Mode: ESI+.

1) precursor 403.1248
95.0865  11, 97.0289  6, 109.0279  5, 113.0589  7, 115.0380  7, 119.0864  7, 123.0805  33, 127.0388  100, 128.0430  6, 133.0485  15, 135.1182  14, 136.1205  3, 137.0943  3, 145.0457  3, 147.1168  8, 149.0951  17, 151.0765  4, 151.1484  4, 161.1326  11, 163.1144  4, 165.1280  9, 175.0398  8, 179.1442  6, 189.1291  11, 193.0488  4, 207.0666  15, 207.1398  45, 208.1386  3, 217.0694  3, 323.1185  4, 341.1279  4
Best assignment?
Tentative composition C17H23O11+. (p = 0.78). It comes off at 192 s.
Peak formulas, by exact mass: 95.0865: C7H11+; 97.0289: C5H5O2+; 109.0279: C6H5O2+; 113.0589: C6H9O2+; 119.0864: C9H11+; 123.0805: C8H11O+; 127.0388: C6H7O3+; 147.1168: C11H15+; 161.1326: C12H17+; 165.1280: C11H17O+; 175.0398: C10H7O3+; 193.0488: C10H9O4+
Ranked candidates: Cc1occc(=O)c1OC1OC(COC2OCC(O)(CO)C2O)C(O)C(O)C1O as [M+H-H2O]+, p=0.15; Cc1occc(=O)c1OC1OC(COC2OCC(O)(CO)C2O)C(O)=CC1O as [M+H]+ (in silico), p=0.03; none of these, p=0.82

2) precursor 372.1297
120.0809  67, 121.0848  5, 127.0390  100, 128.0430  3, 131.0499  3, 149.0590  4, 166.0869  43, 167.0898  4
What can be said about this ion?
Ion C16H22NO9+, likely [M+H]+ of C16H21NO9; structure open. (p = 0.82). It comes off at 34 s.
Peak formulas, by exact mass: 120.0809: C8H10N+; 127.0390: C6H7O3+; 149.0590: C9H9O2+; 166.0869: C9H12NO2+
Ranked candidates for C16H21NO9 [M+H]+: O=C(NC(Cc1ccccc1)C(=O)O)OC1OC(CO)C(O)C(O)C1O, p=0.13; none of these, p=0.87

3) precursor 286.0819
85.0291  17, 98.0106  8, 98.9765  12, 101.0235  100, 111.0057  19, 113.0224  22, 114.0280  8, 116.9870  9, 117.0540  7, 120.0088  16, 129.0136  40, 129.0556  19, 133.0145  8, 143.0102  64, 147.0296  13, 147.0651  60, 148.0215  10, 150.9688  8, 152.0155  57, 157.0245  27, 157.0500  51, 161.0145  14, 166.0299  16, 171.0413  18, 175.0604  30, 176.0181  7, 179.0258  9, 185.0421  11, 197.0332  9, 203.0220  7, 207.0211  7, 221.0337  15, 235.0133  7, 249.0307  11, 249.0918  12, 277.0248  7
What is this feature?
Low-mass fragments fit 117.0540 C5H9O3+, 101.0235 C4H5O3+, 85.0291 C4H5O2+. No confident formula. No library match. It comes off at 77 s.

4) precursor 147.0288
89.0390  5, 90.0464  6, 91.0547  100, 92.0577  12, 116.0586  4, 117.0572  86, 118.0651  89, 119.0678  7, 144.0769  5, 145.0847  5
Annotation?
No confident formula. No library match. It comes off at 56 s.

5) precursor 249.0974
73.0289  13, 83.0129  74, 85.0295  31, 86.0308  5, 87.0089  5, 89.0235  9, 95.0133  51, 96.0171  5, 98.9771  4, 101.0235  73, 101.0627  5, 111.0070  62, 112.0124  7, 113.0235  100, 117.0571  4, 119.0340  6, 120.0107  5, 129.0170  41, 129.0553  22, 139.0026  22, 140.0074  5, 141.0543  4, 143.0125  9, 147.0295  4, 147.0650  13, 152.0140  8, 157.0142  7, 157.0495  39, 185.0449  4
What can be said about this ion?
Ion C10H17O7+, likely [M+H]+ of C10H16O7; structure open. (p = 0.77). It comes off at 77 s.
Peak formulas, by exact mass: 73.0289: C3H5O2+; 83.0129: C4H3O2+; 89.0235: C3H5O3+; 95.0133: C5H3O2+; 101.0235: C4H5O3+; 111.0070: C5H3O3+; 113.0235: C5H5O3+; 119.0340: C4H7O4+; 129.0553: C6H9O3+; 141.0543: C7H9O3+; 147.0650: C6H11O4+; 157.0495: C7H9O4+ loss of C3H8O3

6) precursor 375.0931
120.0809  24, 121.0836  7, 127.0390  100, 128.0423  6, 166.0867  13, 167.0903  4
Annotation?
Low-mass fragments fit 166.0867 C9H12NO2+, 127.0390 C6H7O3+, 120.0809 C8H10N+. Commonly read as 120.0809 (phenylalanine immonium), though other structures fit. No confident formula. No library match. It comes off at 33 s.

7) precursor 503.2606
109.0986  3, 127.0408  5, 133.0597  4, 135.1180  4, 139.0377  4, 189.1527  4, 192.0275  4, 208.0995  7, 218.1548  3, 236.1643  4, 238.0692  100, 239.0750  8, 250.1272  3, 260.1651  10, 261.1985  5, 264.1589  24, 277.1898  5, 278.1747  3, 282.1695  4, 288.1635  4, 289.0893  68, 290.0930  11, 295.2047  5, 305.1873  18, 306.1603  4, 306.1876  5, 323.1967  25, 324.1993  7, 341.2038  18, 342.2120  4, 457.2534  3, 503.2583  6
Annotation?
Losses from the precursor: C6H12O6 to 323.1967. Tentative formulas, best first: C24H43N2O5S2+ (93% of fragment height). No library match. It comes off at 76 s.

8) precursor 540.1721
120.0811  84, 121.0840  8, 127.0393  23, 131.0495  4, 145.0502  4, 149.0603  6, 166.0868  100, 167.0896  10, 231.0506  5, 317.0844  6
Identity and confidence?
Low-mass fragments fit 166.0868 C9H12NO2+, 127.0393 C6H7O3+, 120.0811 C8H10N+. Commonly read as 120.0811 (phenylalanine immonium), though other structures fit. No confident formula. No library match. It comes off at 34 s.

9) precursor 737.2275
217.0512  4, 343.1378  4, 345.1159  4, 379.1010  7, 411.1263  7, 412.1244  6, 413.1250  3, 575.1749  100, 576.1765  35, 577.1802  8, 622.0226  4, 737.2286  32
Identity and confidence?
Ion C32H42NaO18+, likely [M+Na]+ of C32H42O18; structure open. (p = 0.79). It comes off at 184 s.
Peak formulas, by exact mass: 411.1263: C17H24NaO10+; 575.1749: C26H32NaO13+; 737.2286: precursor

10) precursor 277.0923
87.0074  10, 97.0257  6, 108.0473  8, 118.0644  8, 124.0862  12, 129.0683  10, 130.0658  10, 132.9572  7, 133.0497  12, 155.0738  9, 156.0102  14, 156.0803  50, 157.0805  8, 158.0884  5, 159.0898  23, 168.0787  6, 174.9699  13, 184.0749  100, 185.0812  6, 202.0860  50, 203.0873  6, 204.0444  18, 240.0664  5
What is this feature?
Low-mass fragments fit 133.0497 C5H9O4+, 87.0074 C3H3O3+. No confident formula. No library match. It comes off at 185 s.

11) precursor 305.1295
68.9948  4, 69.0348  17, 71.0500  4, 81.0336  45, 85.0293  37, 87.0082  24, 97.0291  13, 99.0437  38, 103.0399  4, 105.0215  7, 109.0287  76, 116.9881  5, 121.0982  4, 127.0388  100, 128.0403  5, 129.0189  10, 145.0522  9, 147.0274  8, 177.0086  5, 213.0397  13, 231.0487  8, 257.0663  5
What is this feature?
Low-mass fragments fit 109.0287 C6H5O2+, 97.0291 C5H5O2+, 87.0082 C3H3O3+, 81.0336 C5H5O+. No confident formula. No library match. It comes off at 194 s.

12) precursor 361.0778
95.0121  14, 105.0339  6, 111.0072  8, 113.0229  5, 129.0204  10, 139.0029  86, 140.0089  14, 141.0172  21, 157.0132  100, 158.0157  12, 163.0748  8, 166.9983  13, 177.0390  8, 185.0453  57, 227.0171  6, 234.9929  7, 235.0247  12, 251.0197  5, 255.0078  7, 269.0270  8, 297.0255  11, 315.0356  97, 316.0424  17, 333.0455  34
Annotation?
Losses from the precursor: C2H4 to 333.0455, C2H6O to 315.0356, C6H8O6 to 185.0453. Low-mass fragments fit 113.0229 C5H5O3+, 111.0072 C5H3O3+, 95.0121 C5H3O2+. Tentative formulas, best first: C15H13N4O7+ (90% of fragment height). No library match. It comes off at 90 s.

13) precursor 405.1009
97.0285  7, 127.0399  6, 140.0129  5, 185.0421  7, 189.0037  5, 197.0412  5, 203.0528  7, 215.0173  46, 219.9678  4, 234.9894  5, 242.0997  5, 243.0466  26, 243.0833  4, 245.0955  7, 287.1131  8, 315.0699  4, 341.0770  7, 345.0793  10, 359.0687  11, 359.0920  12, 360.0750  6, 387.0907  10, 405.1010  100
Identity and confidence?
Losses from the precursor: H2O to 387.0907, C2H4O2 to 345.0793, C6H10O5 to 243.0466. Low-mass fragments fit 97.0285 C5H5O2+. No confident formula. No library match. It comes off at 44 s.

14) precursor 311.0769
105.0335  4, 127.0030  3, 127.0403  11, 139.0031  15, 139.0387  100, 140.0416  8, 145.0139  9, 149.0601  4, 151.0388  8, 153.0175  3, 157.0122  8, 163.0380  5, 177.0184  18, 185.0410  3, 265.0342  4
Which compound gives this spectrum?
Tentative composition C14H15O8+. (p = 0.67). It comes off at 174 s.
Peak formulas, by exact mass: 139.0387: C7H7O3+; 145.0139: C5H5O5+; 149.0601: C9H9O2+; 151.0388: C8H7O3+; 177.0184: C9H5O4+

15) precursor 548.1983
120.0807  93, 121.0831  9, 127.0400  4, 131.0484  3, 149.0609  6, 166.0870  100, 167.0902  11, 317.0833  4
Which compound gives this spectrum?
Tentative composition C23H34NO14+. (p = 0.55). It comes off at 34 s.
Peak formulas, by exact mass: 120.0807: C8H10N+; 127.0400: C6H7O3+; 166.0870: C9H12NO2+

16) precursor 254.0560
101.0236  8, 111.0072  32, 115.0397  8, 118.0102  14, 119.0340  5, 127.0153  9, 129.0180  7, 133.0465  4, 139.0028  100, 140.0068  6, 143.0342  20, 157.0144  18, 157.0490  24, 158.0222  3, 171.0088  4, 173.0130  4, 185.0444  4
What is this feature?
Low-mass fragments fit 143.0342 C6H7O4+, 115.0397 C5H7O3+, 111.0072 C5H3O3+, 101.0236 C4H5O3+. No confident formula. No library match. It comes off at 139 s.

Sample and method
Source given for the study: food metagenome
MS platform: maXis
Study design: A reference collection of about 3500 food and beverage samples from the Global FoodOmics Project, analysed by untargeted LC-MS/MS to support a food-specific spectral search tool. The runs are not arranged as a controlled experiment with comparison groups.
Material: food and beverage
Method: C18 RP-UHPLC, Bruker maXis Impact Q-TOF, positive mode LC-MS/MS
Extract: ethanol
Project: Global Foodomics dataset 3500
Accession: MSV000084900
